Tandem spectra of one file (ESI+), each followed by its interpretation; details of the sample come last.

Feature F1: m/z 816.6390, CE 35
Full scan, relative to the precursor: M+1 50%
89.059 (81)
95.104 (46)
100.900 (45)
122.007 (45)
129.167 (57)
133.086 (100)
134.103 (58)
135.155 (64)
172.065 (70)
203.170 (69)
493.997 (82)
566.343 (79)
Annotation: Best ion formula, uncertain: C42H90NO13+. Some main peaks are unassigned, so the spectrum may be mixed. RT = 2.7 min

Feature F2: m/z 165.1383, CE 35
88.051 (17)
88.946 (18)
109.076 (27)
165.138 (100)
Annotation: C10H17N2+; most likely C10H16N2 as [M+H]+. No structure assigned. RT = 2.7 min

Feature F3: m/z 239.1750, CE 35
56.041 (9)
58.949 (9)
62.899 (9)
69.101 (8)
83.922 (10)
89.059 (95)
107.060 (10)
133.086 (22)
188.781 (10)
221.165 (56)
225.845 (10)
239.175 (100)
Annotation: Losses from the precursor: H2O to 221.165. The spectrum may be mixed. RT = 2.7 min

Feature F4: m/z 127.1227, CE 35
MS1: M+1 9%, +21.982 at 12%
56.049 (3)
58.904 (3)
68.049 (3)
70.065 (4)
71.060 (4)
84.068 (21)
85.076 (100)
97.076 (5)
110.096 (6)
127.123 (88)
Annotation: [M+H]+ of C7H14N2; best candidate, uncertain: 2-butyl-4,5-dihydro-1H-imidazole, CCCCC1=NCCN1. Estimated probability 0.52. RT = 2.7 min.
Structure candidates for C7H14N2 [M+H]+, most likely first: 52% 2-butyl-4,5-dihydro-1H-imidazole, CCCCC1=NCCN1 | 5% 4-butyl-2,3-dihydro-1H-imidazole, CCCCC1=CNCN1 | 43% not listed
Peaks: 71.060 C3H7N2+ loss of C4H8 | 85.076 C4H9N2+ loss of C3H6 | 97.076 C5H9N2+ loss of C2H6 | 110.096 C7H12N+ loss of NH3 | 127.123 C7H15N2+ (precursor)

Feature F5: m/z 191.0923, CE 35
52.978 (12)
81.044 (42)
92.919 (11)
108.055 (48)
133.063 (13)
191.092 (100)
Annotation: C9H11N4O+; most likely C9H10N4O as [M+H]+. No structure assigned. Estimated probability 0.79. RT = 2.7 min.
Structure candidates for C9H10N4O [M+H]+, most likely first: 10% N-[(4-aminopyrimidin-5-yl)methyl]but-2-ynamide, CC#CC(=O)NCc1cncnc1N | 3% 4-methyl-2-(1-methylimidazol-4-yl)-1H-pyrimidin-6-one, Cc1cc(=O)[nH]c(-c2cn(C)cn2)n1 | 87% not listed
Peaks: 81.044 C4H5N2+ | 108.055 C5H6N3+ loss of C4H5NO | 133.063 C7H7N3+• | 191.092 C9H11N4O+ (precursor)

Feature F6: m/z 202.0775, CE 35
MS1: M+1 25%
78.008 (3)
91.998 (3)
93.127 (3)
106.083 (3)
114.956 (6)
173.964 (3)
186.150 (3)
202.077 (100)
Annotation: Reads as inorganic or metal-containing ion. This scan alone may not settle the call. Estimated probability 0.78. RT = 2.7 min

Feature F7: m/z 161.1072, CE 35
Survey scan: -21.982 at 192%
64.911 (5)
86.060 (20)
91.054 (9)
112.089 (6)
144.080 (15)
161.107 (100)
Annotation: C10H13N2+; most likely C10H12N2 as [M+H]+. No structure assigned. RT = 2.8 min

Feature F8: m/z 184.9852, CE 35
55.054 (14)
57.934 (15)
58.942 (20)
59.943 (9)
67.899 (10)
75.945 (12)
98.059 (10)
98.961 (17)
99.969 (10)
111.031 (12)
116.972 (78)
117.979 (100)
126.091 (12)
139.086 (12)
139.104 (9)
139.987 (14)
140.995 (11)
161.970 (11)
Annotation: Reads as inorganic or metal-containing ion. Estimated probability 0.80. RT = 2.8 min

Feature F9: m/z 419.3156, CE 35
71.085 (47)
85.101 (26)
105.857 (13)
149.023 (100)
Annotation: C26H43O4+; most likely C26H42O4 as [M+H]+. No structure assigned. Estimated probability 0.78. RT = 2.8 min.
Structure candidates for C26H42O4 [M+H]+, most likely first: 37% Diisononyl phthalate, CC(C)CCCCCCOC(=O)c1ccccc1C(=O)OCCCCCCC(C)C | 6% Maxacalcitol, C=C1C(=CC=C2CCCC3(C)C2CCC3C(C)OCCC(C)(C)O)CC(O)CC1O | 57% not listed
Peaks: 71.085 C5H11+ | 85.101 C6H13+ | 149.023 C8H5O3+

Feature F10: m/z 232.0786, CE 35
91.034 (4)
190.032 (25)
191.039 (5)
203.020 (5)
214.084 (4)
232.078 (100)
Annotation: Best ion formula, uncertain: C13H14NOS+. Estimated probability 0.57. RT = 2.8 min.
Peaks: 190.032 C10H8NOS+ loss of C3H6 | 191.039 C10H9NOS+• | 232.078 C13H14NOS+ (precursor)

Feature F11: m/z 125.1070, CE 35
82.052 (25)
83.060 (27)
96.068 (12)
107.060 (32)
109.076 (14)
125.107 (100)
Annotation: Composition C7H13N2+; not identified further. Estimated probability 0.99. The spectrum may be mixed. RT = 2.8 min.
Peaks: 83.060 C4H7N2+ loss of C3H6 | 109.076 C6H9N2+ loss of CH4 | 125.107 C7H13N2+ (precursor)

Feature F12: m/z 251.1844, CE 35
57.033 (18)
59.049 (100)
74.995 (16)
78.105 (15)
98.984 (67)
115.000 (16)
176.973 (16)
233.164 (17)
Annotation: Unassigned. The spectrum may be mixed. RT = 2.8 min

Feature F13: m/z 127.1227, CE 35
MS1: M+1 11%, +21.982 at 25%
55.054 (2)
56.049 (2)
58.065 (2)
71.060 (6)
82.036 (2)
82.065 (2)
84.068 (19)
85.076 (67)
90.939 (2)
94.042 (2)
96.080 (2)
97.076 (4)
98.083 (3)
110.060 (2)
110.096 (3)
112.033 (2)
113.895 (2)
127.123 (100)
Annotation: [M+H]+ of C7H14N2; best candidate, uncertain: 2-butyl-4,5-dihydro-1H-imidazole, CCCCC1=NCCN1. Estimated probability 0.51. RT = 2.8 min.
Structure candidates for C7H14N2 [M+H]+, most likely first: 51% 2-butyl-4,5-dihydro-1H-imidazole, CCCCC1=NCCN1 | 5% 4-butyl-2,3-dihydro-1H-imidazole, CCCCC1=CNCN1 | 44% not listed
Peaks: 71.060 C3H7N2+ loss of C4H8 | 85.076 C4H9N2+ loss of C3H6 | 97.076 C5H9N2+ loss of C2H6 | 110.096 C7H12N+ loss of NH3 | 127.123 C7H15N2+ (precursor)

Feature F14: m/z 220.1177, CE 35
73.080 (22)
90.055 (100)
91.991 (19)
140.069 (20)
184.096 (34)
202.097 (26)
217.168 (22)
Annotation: [M+H]+ of C9H17NO5; best candidate, uncertain: pantothenic acid, CC(C)(CO)C(O)C(=O)NCCC(=O)O. Estimated probability 0.61. RT = 2.8 min.
Structure candidates for C9H17NO5 [M+H]+, most likely first: 61% pantothenic acid, CC(C)(CO)C(O)C(=O)NCCC(=O)O | 4% COC(=O)CNC(=O)C(O)C(C)(C)CO | 35% not listed
Peaks: 90.055 C3H8NO2+ | 184.096 C9H14NO3+ loss of 2 H2O

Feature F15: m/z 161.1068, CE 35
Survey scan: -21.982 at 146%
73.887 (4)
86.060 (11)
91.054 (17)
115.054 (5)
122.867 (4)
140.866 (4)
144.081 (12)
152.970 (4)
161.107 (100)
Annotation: C10H13N2+; most likely C10H12N2 as [M+H]+. No structure assigned. Estimated probability 0.85. RT = 2.8 min.
Structure candidates for C10H12N2 [M+H]+, most likely first: 37% tolazoline, c1ccc(CC2=NCCN2)cc1 | 3% 2-(1H-indol-2-yl)ethanamine, NCCc1cc2ccccc2[nH]1 | 60% not listed
Peaks: 91.054 C7H7+ loss of C3H6N2 | 115.054 C9H7+ loss of CH6N2 | 144.081 C10H10N+ loss of NH3 | 161.107 C10H13N2+ (precursor)

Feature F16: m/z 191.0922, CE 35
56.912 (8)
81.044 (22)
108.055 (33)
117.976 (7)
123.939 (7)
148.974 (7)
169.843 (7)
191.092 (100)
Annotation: Best ion formula, uncertain: C9H11N4O+. Estimated probability 0.60. RT = 2.8 min.
Peaks: 81.044 C4H5N2+ | 108.055 C5H6N3+ loss of C4H5NO | 191.092 C9H11N4O+ (precursor)

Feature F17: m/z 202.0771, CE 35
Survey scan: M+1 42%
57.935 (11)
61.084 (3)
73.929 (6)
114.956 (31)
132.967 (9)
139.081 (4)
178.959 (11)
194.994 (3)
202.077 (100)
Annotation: Reads as inorganic or metal-containing ion. Estimated probability 0.80. RT = 2.8 min

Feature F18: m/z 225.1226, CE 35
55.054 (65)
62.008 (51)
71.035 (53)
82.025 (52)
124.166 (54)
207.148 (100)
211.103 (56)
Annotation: Best ion formula, uncertain: C11H17N2O3+. This scan alone may not settle the call. RT = 2.8 min

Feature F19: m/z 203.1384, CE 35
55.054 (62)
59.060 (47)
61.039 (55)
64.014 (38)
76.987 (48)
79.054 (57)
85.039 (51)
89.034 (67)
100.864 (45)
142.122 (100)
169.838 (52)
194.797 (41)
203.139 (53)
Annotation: Best ion formula, uncertain: C9H19N2O3+. Estimated probability 0.75. The spectrum may be mixed. RT = 2.8 min.
Peaks: 55.054 C4H7+ | 59.060 C2H7N2+ | 79.054 C6H7+ | 85.039 C3H5N2O+ | 89.034 C2H5N2O2+ | 142.122 C8H16NO+ loss of CH3NO2 | 203.139 C9H19N2O3+ (precursor)

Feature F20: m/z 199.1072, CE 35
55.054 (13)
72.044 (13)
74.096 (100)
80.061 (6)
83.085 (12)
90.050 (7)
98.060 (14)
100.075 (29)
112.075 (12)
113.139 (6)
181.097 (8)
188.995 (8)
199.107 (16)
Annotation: C9H15N2O3+; most likely C9H14N2O3 as [M+H]+. No structure assigned. Estimated probability 0.73. The spectrum may be mixed. RT = 2.8 min.
Peaks: 55.054 C4H7+ | 72.044 C3H6NO+ | 74.096 C4H12N+ | 83.085 C6H11+ | 98.060 C5H8NO+ | 100.075 C5H10NO+ loss of C4H5NO2 | 112.075 C6H10NO+ loss of C3H5NO2 | 181.097 C9H13N2O2+ loss of H2O | 199.107 C9H15N2O3+ (precursor)

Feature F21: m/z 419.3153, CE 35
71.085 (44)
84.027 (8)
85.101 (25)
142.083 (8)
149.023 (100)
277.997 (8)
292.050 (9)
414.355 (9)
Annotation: C26H43O4+; most likely C26H42O4 as [M+H]+. No structure assigned. Estimated probability 0.95. RT = 2.8 min.
Structure candidates for C26H42O4 [M+H]+, most likely first: 30% Diisononyl phthalate, CC(C)CCCCCCOC(=O)c1ccccc1C(=O)OCCCCCCC(C)C | 5% Bis(3,5,5-trimethylhexyl) phthalate, CC(CCOC(=O)c1ccccc1C(=O)OCCC(C)CC(C)(C)C)CC(C)(C)C | 3% bis(2,4-dimethylheptyl) benzene-1,2-dicarboxylate, CCCC(C)CC(C)COC(=O)c1ccccc1C(=O)OCC(C)CC(C)CCC | 62% not listed
Peaks: 71.085 C5H11+ | 85.101 C6H13+ | 149.023 C8H5O3+

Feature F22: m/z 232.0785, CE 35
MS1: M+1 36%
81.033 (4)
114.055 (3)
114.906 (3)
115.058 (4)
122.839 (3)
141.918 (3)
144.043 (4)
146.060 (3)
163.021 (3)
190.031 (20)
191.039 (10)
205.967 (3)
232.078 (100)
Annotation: Losses from the precursor: C3H6 to 190.031. RT = 2.8 min

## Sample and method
Species: Homo sapiens
Mass spectrometer: Obitrap ID-X Tribrid
Material: tibial bone
Method: HILIC, positive ESI, metabolomics
Clinical group: deceased body donor
Decomposition stage: Skeletonised
Time: 219 days post-mortem
Data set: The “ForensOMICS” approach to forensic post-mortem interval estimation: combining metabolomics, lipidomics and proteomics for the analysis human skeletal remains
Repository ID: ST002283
